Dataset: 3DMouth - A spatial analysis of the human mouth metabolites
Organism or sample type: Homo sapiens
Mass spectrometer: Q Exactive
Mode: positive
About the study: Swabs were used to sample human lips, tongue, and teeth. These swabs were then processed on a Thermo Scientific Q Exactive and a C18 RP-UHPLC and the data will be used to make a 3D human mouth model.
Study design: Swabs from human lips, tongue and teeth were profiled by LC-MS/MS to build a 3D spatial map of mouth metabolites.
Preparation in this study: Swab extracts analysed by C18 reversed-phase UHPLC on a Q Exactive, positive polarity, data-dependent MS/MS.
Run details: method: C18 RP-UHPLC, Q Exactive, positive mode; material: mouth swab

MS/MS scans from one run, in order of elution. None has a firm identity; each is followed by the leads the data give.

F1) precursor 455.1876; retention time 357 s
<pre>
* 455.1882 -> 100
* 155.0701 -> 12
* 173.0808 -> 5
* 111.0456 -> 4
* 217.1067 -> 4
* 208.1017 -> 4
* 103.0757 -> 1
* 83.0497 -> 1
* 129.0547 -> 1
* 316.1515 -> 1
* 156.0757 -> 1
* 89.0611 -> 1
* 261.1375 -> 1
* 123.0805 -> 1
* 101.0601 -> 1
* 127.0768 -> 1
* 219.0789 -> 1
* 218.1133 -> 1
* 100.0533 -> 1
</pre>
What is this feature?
Tentatively Lactone G (AA-DEG), O=C1CCCCC(=O)OCCOCCO1 (C10H16O5, [2M+Na]+). Another ion of the same compound would help confirm this. Confidence 0.52.
Annotated peaks: 83.0497 C5H7O+; 89.0611 C4H9O2+; 101.0601 C5H9O2+; 103.0757 C5H11O2+; 111.0456 C6H7O2+; 123.0805 C8H11O+; 127.0768 C7H11O2+; 129.0547 C6H9O3+; 173.0808 C8H13O4+; 455.1882 C20H32NaO10+ (precursor)

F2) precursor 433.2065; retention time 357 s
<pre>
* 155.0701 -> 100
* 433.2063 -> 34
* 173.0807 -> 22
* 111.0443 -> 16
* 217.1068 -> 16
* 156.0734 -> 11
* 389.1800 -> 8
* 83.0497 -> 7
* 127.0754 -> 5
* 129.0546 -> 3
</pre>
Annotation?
Tentatively 1,4,7,14,17,20-hexaoxacyclohexacosane-8,13,21,26-tetrone, O=C1CCCCC(=O)OCCOCCOC(=O)CCCCC(=O)OCCOCCO1 (C20H32O10, [M+H]+). Confidence 0.67.
Chance of each structure for C20H32O10 [M+H]+: 1,4,7,14,17,20-hexaoxacyclohexacosane-8,13,21,26-tetrone, O=C1CCCCC(=O)OCCOCCOC(=O)CCCCC(=O)OCCOCCO1 0.67; something else 0.33
Annotated peaks: 83.0497 C5H7O+; 111.0443 C6H7O2+; 127.0754 C7H11O2+; 173.0807 C8H13O4+; 217.1068 C10H17O5+; 389.1800 C18H29O9+ (loss of C2H4O); 433.2063 C20H33O10+ (precursor)

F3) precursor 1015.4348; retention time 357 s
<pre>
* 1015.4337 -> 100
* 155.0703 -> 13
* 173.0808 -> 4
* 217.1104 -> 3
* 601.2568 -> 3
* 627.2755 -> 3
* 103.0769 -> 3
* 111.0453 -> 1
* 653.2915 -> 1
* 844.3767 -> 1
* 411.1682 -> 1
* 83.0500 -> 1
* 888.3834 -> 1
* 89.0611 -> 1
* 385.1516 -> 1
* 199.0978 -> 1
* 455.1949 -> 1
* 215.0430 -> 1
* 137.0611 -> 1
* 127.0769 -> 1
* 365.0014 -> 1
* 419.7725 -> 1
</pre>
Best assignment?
Low-mass fragments fit 127.0769 C7H11O2+, 111.0453 C6H7O2+, 89.0611 C4H9O2+, 83.0500 C5H7O+. No confident formula. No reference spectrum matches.

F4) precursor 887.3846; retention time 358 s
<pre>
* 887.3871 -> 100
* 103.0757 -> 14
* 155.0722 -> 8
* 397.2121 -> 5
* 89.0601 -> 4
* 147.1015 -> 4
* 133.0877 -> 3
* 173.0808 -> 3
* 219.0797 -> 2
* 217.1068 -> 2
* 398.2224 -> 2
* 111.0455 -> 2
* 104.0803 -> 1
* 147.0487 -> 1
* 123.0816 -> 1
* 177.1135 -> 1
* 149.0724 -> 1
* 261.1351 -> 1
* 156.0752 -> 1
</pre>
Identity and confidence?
Likely formula C40H64O20 ([M+Na]+, ion C40H64NaO20+). Another ion of the same compound would help confirm this. Confidence 0.83.
Annotated peaks: 89.0601 C4H9O2+; 103.0757 C5H11O2+; 111.0455 C6H7O2+; 123.0816 C8H11O+; 147.1015 C7H15O3+; 173.0808 C8H13O4+; 177.1135 C8H17O4+; 887.3871 C40H64NaO20+ (precursor)

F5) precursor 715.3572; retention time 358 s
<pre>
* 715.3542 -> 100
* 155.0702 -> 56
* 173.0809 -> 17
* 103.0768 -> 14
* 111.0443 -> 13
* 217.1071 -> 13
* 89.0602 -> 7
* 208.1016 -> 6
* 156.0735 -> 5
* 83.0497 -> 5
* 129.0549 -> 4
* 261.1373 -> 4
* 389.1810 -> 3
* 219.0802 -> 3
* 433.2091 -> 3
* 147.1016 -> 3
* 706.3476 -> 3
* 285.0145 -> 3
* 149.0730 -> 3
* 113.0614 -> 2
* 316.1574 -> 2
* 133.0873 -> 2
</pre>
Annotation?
Low-mass fragments fit 103.0768 C5H11O2+, 89.0602 C4H9O2+. No confident formula. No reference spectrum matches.

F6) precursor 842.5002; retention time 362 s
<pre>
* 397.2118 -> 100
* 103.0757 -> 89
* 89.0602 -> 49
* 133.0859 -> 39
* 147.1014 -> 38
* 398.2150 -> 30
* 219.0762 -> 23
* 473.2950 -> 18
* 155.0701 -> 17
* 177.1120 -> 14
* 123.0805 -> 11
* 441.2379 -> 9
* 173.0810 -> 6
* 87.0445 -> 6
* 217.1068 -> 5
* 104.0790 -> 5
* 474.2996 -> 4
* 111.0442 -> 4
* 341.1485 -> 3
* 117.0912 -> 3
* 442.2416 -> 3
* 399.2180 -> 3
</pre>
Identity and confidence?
Low-mass fragments fit 89.0602 C4H9O2+, 87.0445 C4H7O2+. Often a marker: 89.0602 (polyethylene glycol unit); isomers are possible. No confident formula. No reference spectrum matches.

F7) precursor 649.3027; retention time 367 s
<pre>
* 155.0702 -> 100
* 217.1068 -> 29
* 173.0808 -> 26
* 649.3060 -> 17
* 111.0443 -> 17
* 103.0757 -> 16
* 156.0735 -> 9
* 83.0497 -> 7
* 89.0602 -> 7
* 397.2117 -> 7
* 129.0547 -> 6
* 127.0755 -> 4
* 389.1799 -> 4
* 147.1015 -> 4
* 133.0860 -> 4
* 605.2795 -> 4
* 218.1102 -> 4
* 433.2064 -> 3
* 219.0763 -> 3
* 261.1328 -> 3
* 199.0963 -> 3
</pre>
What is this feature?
Tentative composition C30H49O15+. Confidence 0.66.
Chance of each structure for C30H48O15 [M+H]+: O=C1CCCCC(=O)OCCOCCOC(=O)CCCCC(=O)OCCOCCOC(=O)CCCCC(=O)OCCOCCO1 (in silico) 0.22; something else 0.78
Annotated peaks: 83.0497 C5H7O+; 89.0602 C4H9O2+; 103.0757 C5H11O2+; 111.0443 C6H7O2+; 127.0755 C7H11O2+; 129.0547 C6H9O3+; 147.1015 C7H15O3+; 173.0808 C8H13O4+; 217.1068 C10H17O5+; 389.1799 C18H29O9+; 649.3060 C30H49O15+ (precursor)

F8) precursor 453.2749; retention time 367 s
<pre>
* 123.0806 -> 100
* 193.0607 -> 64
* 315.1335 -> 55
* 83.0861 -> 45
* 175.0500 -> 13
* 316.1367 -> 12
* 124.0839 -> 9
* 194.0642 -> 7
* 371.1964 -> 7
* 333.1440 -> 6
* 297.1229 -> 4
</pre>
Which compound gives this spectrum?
Tentative composition C27H37N2O4+. Confidence 0.52.
Annotated peaks: 83.0861 C6H11+; 123.0806 C8H11O+; 175.0500 C9H7N2O2+; 193.0607 C9H9N2O3+; 297.1229 C17H17N2O3+ (loss of C10H20O); 315.1335 C17H19N2O4+ (loss of C10H18); 371.1964 C21H27N2O4+ (loss of C6H10)

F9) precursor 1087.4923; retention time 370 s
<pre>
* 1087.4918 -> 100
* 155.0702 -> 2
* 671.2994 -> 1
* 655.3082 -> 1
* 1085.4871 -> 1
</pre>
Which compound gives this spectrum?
Tentative composition C50H80NaO24+. Another ion of the same compound would help confirm this. Confidence 0.83.
Annotated peaks: 671.2994 C25H51O20+

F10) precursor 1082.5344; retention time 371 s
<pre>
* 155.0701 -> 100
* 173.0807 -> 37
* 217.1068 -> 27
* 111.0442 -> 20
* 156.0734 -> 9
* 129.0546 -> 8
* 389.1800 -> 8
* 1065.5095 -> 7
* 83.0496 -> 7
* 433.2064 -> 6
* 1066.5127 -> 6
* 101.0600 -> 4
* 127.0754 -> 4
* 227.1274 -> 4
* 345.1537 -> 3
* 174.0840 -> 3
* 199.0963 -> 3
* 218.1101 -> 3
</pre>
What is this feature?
Tentative composition C50H84NO24+. Another ion of the same compound would help confirm this. Confidence 0.79.
Annotated peaks: 83.0496 C5H7O+; 101.0600 C5H9O2+; 111.0442 C6H7O2+; 127.0754 C7H11O2+; 129.0546 C6H9O3+; 173.0807 C8H13O4+; 217.1068 C10H17O5+; 389.1800 C18H29O9+; 433.2064 C20H33O10+; 1065.5095 C50H81O24+ (loss of NH3); 1066.5127 C49H80NO24+ (loss of CH4)

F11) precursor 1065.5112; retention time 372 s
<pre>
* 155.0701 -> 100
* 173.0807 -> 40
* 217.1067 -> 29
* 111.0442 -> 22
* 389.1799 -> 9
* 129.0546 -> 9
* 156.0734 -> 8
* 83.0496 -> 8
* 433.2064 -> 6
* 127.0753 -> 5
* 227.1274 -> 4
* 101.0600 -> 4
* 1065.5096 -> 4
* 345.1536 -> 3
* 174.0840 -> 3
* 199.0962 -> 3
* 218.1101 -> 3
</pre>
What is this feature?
Tentative composition C50H81O24+. Confidence 0.85.
Annotated peaks: 83.0496 C5H7O+; 101.0600 C5H9O2+; 111.0442 C6H7O2+; 127.0753 C7H11O2+; 129.0546 C6H9O3+; 173.0807 C8H13O4+; 217.1067 C10H17O5+; 227.1274 C12H19O4+; 389.1799 C18H29O9+; 433.2064 C20H33O10+; 1065.5096 C50H81O24+ (precursor)

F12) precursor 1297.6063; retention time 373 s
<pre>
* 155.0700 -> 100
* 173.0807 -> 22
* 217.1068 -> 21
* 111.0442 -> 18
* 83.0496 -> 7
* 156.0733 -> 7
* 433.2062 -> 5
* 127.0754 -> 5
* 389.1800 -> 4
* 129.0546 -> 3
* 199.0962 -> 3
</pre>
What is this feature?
Tentative composition C60H97O30+. Confidence 0.66.
Annotated peaks: 83.0496 C5H7O+; 111.0442 C6H7O2+; 127.0754 C7H11O2+; 173.0807 C8H13O4+; 217.1068 C10H17O5+; 389.1800 C18H29O9+; 433.2062 C20H33O10+

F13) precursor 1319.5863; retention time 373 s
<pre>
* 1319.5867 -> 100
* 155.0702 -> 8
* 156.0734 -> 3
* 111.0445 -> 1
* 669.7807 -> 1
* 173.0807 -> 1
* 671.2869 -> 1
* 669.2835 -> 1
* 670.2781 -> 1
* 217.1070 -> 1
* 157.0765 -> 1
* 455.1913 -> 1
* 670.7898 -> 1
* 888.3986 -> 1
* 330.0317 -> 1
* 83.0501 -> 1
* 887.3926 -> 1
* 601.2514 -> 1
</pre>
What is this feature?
Likely formula C30H48O15 ([2M+Na]+, ion C60H96NaO30+). Class: Carboxylic acids and derivatives. Another ion of the same compound would help confirm this. Confidence 0.85.
Annotated peaks: 83.0501 C5H7O+; 111.0445 C6H7O2+; 173.0807 C8H13O4+; 1319.5867 C60H96NaO30+ (precursor)

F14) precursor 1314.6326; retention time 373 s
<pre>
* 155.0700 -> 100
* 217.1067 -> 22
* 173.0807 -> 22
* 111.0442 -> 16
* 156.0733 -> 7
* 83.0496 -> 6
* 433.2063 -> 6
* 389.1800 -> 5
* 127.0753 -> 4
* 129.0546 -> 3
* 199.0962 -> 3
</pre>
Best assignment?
Likely formula C30H48O15 ([2M+NH4]+, ion C60H100NO30+). Class: Carboxylic acids and derivatives. Another ion of the same compound would help confirm this. Confidence 0.89.
Annotated peaks: 83.0496 C5H7O+; 111.0442 C6H7O2+; 127.0753 C7H11O2+; 173.0807 C8H13O4+; 217.1067 C10H17O5+; 389.1800 C18H29O9+; 433.2063 C20H33O10+

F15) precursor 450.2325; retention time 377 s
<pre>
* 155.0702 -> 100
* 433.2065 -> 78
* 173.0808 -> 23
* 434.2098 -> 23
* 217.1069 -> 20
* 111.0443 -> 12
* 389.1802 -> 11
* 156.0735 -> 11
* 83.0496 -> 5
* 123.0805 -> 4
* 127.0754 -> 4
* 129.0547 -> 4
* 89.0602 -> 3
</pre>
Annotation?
[M+NH4]+ of C20H32O10, probably 1,4,7,14,17,20-hexaoxacyclohexacosane-8,13,21,26-tetrone, O=C1CCCCC(=O)OCCOCCOC(=O)CCCCC(=O)OCCOCCO1. Confidence 0.74.
Chance of each structure for C20H32O10 [M+NH4]+: 1,4,7,14,17,20-hexaoxacyclohexacosane-8,13,21,26-tetrone, O=C1CCCCC(=O)OCCOCCOC(=O)CCCCC(=O)OCCOCCO1 0.74; something else 0.26
Annotated peaks: 83.0496 C5H7O+; 111.0443 C6H7O2+; 173.0808 C8H13O4+; 217.1069 C10H17O5+; 389.1802 C18H29O9+ (loss of C2H7NO); 433.2065 C20H33O10+ (loss of NH3)

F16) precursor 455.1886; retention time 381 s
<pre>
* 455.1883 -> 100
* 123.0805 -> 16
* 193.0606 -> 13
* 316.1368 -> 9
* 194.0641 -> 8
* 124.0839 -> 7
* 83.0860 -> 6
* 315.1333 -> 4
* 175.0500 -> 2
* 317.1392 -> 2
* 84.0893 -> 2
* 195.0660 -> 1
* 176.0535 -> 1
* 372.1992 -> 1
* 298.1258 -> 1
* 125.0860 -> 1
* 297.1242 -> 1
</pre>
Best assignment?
The ion is C20H32NaO10+. Another ion of the same compound would help confirm this.

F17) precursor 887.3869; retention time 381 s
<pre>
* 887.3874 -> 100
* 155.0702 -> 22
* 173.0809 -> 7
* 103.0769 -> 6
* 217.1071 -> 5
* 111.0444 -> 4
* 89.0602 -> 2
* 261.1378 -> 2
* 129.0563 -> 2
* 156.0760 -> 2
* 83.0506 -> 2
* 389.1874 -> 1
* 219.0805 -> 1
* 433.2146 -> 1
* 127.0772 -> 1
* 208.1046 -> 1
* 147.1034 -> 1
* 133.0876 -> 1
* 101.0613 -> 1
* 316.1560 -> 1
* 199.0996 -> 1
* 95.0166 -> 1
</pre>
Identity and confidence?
Likely formula C40H64O20 ([M+Na]+, ion C40H64NaO20+). Another ion of the same compound would help confirm this. Confidence 0.85.
Annotated peaks: 83.0506 C5H7O+; 89.0602 C4H9O2+; 103.0769 C5H11O2+; 111.0444 C6H7O2+; 173.0809 C8H13O4+; 217.1071 C10H17O5+; 219.0805 C16H11O+; 887.3874 C40H64NaO20+ (precursor)

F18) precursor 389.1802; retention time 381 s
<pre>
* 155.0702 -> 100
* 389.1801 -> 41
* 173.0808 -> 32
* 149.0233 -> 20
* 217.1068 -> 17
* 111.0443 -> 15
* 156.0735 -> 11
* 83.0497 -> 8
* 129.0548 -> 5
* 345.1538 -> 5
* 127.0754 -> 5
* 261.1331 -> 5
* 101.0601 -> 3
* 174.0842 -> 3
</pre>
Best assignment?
Tentatively 1,4,7,14,17-pentaoxacyclotricosane-8,13,18,23-tetrone, O=C1CCCCC(=O)OCCOC(=O)CCCCC(=O)OCCOCCO1 (C18H28O9, [M+H]+). Confidence 0.65.
Chance of each structure for C18H28O9 [M+H]+: 1,4,7,14,17-pentaoxacyclotricosane-8,13,18,23-tetrone, O=C1CCCCC(=O)OCCOC(=O)CCCCC(=O)OCCOCCO1 0.65; something else 0.35
Annotated peaks: 83.0497 C5H7O+; 111.0443 C6H7O2+; 127.0754 C7H11O2+; 129.0548 C6H9O3+; 149.0233 C8H5O3+; 173.0808 C8H13O4+; 217.1068 C10H17O5+ (loss of C8H12O4); 261.1331 C12H21O6+ (loss of C6H8O3); 345.1538 C16H25O8+ (loss of C2H4O); 389.1801 C18H29O9+ (precursor)

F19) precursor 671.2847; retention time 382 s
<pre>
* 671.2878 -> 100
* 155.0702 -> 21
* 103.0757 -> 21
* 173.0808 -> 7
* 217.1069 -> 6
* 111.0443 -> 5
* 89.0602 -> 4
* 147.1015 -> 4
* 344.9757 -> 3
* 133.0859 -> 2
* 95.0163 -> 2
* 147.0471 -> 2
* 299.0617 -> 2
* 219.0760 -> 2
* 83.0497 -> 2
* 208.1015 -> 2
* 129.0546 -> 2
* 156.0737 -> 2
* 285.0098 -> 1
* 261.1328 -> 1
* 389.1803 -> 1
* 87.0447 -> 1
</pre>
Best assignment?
Likely formula C30H48O15 ([M+Na]+, ion C30H48NaO15+). Another ion of the same compound would help confirm this. Confidence 0.77.
Annotated peaks: 83.0497 C5H7O+; 87.0447 C4H7O2+; 89.0602 C4H9O2+; 103.0757 C5H11O2+; 111.0443 C6H7O2+; 129.0546 C6H9O3+; 147.1015 C7H15O3+; 173.0808 C8H13O4+; 285.0098 C7H9O12+; 671.2878 C30H48NaO15+ (precursor)

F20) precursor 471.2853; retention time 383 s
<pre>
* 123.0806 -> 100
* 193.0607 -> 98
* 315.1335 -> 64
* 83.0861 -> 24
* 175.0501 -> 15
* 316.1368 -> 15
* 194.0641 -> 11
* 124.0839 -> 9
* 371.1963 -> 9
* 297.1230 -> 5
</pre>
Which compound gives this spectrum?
Tentative composition C27H39N2O5+. Confidence 0.52.
Annotated peaks: 83.0861 C6H11+; 123.0806 C8H11O+; 175.0501 C9H7N2O2+; 193.0607 C9H9N2O3+; 297.1230 C17H17N2O3+ (loss of C10H22O2); 315.1335 C17H19N2O4+ (loss of C10H20O); 371.1963 C21H27N2O4+ (loss of C6H12O)

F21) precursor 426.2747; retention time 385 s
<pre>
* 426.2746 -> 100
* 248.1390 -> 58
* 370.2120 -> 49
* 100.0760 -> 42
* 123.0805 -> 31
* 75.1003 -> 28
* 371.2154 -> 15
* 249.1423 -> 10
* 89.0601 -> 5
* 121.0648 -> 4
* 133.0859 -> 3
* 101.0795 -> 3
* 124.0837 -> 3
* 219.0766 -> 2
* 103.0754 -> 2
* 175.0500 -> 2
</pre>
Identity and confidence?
Tentative composition C25H36N3O3+. Confidence 0.66.
Annotated peaks: 100.0760 C5H10NO+; 103.0754 C5H11O2+; 121.0648 C8H9O+; 123.0805 C8H11O+; 219.0766 C11H11N2O3+; 248.1390 C13H18N3O2+ (loss of C12H18O); 370.2120 C21H28N3O3+ (loss of C4H8); 426.2746 C25H36N3O3+ (precursor)

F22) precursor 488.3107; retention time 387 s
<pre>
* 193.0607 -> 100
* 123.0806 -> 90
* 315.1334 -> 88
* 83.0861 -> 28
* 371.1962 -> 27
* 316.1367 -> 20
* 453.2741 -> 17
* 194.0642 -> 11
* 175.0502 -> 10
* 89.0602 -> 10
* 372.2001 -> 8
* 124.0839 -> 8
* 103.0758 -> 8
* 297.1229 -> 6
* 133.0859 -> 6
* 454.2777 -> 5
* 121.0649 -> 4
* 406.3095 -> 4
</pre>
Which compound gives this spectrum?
Likely formula C27H38N2O5 ([M+NH4]+, ion C27H42N3O5+). Confidence 0.89.
Annotated peaks: 83.0861 C6H11+; 103.0758 C5H11O2+; 121.0649 C8H9O+; 123.0806 C8H11O+; 175.0502 C9H7N2O2+; 193.0607 C9H9N2O3+; 315.1334 C17H19N2O4+ (loss of C10H23NO); 371.1962 C21H27N2O4+ (loss of C6H15NO); 453.2741 C27H37N2O4+ (loss of H2O + NH3)
